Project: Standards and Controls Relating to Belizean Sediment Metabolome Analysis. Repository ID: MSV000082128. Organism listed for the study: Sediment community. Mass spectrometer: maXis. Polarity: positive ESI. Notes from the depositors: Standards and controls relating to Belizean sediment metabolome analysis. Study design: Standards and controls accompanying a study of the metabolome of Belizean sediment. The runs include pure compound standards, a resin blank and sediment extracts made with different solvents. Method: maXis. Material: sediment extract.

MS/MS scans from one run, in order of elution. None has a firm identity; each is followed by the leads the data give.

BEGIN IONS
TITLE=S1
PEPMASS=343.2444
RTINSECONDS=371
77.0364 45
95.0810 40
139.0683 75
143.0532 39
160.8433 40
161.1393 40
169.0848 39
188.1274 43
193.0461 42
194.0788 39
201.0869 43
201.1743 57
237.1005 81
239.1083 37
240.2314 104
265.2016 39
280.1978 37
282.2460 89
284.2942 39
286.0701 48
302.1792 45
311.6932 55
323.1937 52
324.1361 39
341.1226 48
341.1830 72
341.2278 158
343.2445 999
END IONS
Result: Low-mass fragments fit 161.1393 C6H17N4O+.

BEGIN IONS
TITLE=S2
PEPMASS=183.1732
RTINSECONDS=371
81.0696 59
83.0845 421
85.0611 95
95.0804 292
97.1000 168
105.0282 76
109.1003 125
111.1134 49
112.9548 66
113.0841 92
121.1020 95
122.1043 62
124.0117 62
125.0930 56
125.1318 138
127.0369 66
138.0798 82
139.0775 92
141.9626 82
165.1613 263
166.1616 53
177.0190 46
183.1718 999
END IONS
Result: Ion C12H23O+, likely [M+H]+ of C12H22O; structure open.

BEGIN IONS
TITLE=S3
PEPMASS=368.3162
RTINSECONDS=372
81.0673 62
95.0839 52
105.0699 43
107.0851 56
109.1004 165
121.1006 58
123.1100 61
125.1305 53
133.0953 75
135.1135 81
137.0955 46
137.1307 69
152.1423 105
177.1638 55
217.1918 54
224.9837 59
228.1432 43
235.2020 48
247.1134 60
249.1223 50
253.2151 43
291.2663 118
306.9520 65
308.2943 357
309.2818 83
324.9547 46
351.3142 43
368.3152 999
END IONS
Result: Best ion formula, uncertain: C22H42NO3+.

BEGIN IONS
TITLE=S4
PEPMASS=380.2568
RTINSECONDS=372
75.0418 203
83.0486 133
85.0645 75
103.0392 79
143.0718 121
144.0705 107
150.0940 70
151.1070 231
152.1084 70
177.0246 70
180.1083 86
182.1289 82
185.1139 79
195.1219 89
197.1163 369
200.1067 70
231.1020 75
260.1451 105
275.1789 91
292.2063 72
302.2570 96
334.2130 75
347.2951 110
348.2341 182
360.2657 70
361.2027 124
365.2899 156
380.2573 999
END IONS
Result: Precursor loses C2H6O to 334.2130. Low-mass fragments fit 151.1070 C5H15N2O3+, 85.0645 C5H9O+, 83.0486 C5H7O+.

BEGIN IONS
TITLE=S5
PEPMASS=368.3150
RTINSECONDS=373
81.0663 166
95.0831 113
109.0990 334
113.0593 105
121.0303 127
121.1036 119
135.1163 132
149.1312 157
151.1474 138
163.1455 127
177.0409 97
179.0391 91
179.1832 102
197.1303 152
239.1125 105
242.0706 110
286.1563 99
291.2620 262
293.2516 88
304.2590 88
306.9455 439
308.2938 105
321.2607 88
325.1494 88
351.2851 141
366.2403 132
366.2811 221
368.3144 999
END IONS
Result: Best ion formula, uncertain: C22H42NO3+.

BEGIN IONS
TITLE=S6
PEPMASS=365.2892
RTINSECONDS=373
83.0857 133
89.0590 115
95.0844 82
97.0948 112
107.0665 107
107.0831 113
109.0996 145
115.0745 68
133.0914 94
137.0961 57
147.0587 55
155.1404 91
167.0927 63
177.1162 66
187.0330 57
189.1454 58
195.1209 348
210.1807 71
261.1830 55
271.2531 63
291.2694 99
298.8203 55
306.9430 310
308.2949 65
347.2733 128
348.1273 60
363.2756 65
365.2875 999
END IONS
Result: Best ion formula, uncertain: C19H41O6+.

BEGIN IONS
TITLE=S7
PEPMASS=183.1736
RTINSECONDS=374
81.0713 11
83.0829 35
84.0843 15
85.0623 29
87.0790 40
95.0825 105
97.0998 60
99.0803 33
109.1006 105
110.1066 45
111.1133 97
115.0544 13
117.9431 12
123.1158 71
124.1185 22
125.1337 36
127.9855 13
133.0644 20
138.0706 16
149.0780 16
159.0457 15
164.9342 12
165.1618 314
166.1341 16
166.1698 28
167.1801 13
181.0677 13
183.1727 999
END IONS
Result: Ion C12H23O+, likely [M+H]+ of C12H22O; structure open.
Structure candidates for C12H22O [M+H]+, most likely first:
  Geosmin, CC1CCCC2(C)CCCCC12O (0.23)
  2-Ethylfenchol, CCC1(O)C2(C)CCC(C2)C1(C)C (0.08)
  2,2,7a-trimethyl-3,3a,4,5,6,7-hexahydro-1H-inden-5-ol, CC1(C)CC2CC(O)CCC2(C)C1 (0.06)
  other (0.63)
Peak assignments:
  87.0790 = C5H11O+ (loss of C7H12)
  97.0998 = C7H13+ (loss of C5H10O)
  99.0803 = C6H11O+ (loss of C6H12)
  109.1006 = C8H13+ (loss of C4H10O)
  123.1158 = C9H15+ (loss of C3H8O)
  165.1618 = C12H21+ (loss of H2O)
  183.1727 = C12H23O+ (precursor)

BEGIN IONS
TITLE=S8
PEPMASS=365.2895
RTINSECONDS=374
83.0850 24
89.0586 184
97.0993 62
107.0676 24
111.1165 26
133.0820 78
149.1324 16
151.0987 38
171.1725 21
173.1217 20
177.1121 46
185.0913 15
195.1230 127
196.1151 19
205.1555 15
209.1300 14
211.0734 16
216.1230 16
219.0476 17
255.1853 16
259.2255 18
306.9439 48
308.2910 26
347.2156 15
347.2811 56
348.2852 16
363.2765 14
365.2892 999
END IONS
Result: Best ion formula, uncertain: C19H41O6+.

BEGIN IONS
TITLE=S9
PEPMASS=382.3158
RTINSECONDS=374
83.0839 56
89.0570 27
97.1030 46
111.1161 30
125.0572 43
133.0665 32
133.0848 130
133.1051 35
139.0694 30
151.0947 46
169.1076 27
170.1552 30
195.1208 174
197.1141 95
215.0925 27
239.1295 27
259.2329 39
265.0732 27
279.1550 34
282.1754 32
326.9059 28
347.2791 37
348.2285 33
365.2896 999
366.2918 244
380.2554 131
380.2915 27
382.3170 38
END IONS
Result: Best ion formula, uncertain: C19H44NO6+. Another ion of the same compound would help confirm this.

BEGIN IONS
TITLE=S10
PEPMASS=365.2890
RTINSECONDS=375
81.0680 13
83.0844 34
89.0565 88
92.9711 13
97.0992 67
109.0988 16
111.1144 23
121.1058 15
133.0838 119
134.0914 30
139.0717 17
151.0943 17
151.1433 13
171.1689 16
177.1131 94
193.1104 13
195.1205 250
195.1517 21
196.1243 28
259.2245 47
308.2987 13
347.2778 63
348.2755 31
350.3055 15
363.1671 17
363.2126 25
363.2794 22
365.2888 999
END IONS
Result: Ion C19H41O6+, likely [M+H]+ of C19H40O6; structure open.

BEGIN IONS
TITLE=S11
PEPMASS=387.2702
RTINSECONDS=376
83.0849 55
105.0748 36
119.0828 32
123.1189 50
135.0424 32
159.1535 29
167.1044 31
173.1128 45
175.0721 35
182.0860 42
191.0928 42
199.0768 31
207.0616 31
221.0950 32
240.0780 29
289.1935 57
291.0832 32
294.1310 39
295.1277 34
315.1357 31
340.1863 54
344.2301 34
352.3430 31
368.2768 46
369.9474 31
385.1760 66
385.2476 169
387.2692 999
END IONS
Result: Best ion formula, uncertain: C19H40NaO6+. Another ion of the same compound would help confirm this.

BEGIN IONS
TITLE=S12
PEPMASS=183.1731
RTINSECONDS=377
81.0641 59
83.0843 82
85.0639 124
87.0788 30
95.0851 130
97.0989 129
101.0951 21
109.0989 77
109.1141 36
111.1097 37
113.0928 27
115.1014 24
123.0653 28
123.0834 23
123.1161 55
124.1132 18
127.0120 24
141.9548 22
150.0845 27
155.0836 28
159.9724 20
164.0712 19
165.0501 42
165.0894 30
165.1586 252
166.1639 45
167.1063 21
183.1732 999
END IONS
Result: Ion formula C12H23O+; adduct and structure open. This scan alone may not settle the call.

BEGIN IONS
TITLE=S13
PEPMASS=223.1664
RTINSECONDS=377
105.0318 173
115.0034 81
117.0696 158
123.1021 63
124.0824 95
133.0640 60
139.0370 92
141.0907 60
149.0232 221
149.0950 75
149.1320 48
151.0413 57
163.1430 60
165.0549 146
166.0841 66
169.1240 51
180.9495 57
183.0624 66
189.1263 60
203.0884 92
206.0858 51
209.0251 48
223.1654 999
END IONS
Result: Low-mass fragments fit 149.1320 C11H17+, 149.0950 C10H13O+.

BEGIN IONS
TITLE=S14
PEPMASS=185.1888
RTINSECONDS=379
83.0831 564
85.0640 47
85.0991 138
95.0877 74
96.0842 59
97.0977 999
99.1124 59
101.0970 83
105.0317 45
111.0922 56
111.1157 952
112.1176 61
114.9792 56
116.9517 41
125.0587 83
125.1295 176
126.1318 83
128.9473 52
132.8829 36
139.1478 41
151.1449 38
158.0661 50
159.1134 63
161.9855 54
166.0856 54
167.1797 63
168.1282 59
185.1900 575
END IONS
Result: Low-mass fragments fit 111.1157 C8H15+.

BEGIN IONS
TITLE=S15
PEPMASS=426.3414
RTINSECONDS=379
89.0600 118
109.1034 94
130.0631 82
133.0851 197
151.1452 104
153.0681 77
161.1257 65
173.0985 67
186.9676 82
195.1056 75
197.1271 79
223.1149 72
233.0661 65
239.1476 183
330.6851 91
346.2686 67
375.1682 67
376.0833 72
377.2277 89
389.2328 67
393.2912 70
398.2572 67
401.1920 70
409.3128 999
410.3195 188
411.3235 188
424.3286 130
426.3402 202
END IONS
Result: Best ion formula, uncertain: C21H48NO7+. Another ion of the same compound would help confirm this.
Peak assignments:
  89.0600 = C4H9O2+
  133.0851 = C6H13O3+
  239.1476 = C10H23O6+
  409.3128 = C21H45O7+ (loss of NH3)
  426.3402 = C21H48NO7+ (precursor)

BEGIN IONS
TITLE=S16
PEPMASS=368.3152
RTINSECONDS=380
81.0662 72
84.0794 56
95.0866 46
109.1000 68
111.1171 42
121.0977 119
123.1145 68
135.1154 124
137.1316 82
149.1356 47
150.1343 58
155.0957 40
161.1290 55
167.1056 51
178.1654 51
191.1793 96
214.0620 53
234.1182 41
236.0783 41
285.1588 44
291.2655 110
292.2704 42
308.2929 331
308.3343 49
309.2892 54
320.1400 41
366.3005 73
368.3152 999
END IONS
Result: Best ion formula, uncertain: C22H42NO3+.

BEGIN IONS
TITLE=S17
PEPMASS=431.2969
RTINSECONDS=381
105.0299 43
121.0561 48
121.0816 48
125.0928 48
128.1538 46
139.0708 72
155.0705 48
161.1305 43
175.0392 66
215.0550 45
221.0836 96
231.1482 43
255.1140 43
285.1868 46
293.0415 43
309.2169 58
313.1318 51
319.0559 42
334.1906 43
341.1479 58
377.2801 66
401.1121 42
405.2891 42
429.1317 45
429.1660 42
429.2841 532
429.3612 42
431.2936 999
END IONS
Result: Best ion formula, uncertain: C21H44NaO7+. Another ion of the same compound would help confirm this.

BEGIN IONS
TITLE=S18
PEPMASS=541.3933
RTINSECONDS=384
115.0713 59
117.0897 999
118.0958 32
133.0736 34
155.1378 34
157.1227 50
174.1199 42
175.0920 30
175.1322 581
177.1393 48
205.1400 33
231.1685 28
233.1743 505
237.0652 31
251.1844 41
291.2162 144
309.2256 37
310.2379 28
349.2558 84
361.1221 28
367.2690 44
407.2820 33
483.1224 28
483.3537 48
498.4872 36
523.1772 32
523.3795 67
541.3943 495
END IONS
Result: [M+H]+ of C27H56O10, probably PPG (9), CC(O)COC(C)COC(C)COC(C)COC(C)COC(C)COC(C)COC(C)COC(C)CO. Class: Organooxygen compounds.
Structure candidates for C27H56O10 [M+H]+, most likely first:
  PPG (9), CC(O)COC(C)COC(C)COC(C)COC(C)COC(C)COC(C)COC(C)COC(C)CO (0.79)
  other (0.21)
Peak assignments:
  117.0897 = C6H13O2+
  175.1322 = C9H19O3+
  251.1844 = C12H27O5+
  349.2558 = C18H37O6+
  523.3795 = C27H55O9+ (loss of H2O)
  541.3943 = C27H57O10+ (precursor)

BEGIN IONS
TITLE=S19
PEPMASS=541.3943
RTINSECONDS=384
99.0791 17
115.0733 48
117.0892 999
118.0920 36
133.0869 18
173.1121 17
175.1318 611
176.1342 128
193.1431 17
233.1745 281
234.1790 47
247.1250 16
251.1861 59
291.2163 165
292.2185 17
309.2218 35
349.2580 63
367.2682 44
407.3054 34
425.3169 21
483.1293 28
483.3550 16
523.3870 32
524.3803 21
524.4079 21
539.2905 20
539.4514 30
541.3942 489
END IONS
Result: [M+H]+ of C27H56O10, probably PPG (9), CC(O)COC(C)COC(C)COC(C)COC(C)COC(C)COC(C)COC(C)COC(C)CO. This scan alone may not settle the call.
Structure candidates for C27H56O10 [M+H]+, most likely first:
  PPG (9), CC(O)COC(C)COC(C)COC(C)COC(C)COC(C)COC(C)COC(C)COC(C)CO (0.79)
  other (0.21)
Peak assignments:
  117.0892 = C6H13O2+
  175.1318 = C9H19O3+
  541.3942 = C27H57O10+ (precursor)
